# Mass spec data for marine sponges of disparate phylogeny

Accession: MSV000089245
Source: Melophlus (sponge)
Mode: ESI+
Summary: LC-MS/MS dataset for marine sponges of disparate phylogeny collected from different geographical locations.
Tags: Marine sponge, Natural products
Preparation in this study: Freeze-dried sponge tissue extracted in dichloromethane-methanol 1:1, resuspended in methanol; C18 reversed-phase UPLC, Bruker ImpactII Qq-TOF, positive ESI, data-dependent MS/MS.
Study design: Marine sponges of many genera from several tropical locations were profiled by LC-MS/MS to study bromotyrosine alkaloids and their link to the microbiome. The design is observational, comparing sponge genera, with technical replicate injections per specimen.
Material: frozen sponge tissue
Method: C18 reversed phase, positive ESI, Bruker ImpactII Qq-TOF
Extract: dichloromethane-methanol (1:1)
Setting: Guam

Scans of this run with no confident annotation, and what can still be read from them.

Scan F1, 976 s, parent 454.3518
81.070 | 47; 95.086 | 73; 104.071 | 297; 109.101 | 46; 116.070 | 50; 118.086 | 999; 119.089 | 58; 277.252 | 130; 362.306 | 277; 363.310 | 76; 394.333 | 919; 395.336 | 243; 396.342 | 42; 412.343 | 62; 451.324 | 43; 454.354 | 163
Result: Likely formula C26H47NO5 ([M+H]+, ion C26H48NO5+). (p = 0.74).
Peak assignments: 454.354 C26H48NO5+ precursor | 362.306 C23H40NO2+ | 277.252 C19H33O+ | 118.086 C5H12NO2+ | 116.070 C5H10NO2+ | 109.101 C8H13+ | 104.071 C4H10NO2+ | 95.086 C7H11+ | 81.070 C6H9+

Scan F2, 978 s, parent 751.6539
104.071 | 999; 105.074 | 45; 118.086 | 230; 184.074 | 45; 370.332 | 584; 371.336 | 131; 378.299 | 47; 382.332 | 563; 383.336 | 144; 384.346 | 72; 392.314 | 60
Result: By mass alone: 118.086 C5H12NO2+, 104.071 C4H10NO2+. No formula scored well. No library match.

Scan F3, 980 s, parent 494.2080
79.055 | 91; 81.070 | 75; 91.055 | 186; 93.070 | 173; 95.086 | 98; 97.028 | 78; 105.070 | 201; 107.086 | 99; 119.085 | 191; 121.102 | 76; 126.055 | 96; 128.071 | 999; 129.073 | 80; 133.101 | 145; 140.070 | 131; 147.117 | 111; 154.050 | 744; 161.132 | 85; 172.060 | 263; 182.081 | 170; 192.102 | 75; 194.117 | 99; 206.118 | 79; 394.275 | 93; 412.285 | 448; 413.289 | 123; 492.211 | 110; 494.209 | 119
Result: By mass alone: 161.132 C12H17+, 154.050 C7H8NO3+, 147.117 C11H15+, 140.070 C7H10NO2+, 133.101 C10H13+, 128.071 C6H10NO2+, 126.055 C6H8NO2+, 121.102 C9H13+, 119.085 C9H11+, 107.086 C8H11+, 105.070 C8H9+, 97.028 C5H5O2+, 95.086 C7H11+, 93.070 C7H9+, 91.055 C7H7+, 81.070 C6H9+, 79.055 C6H7+. No formula scored well. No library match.
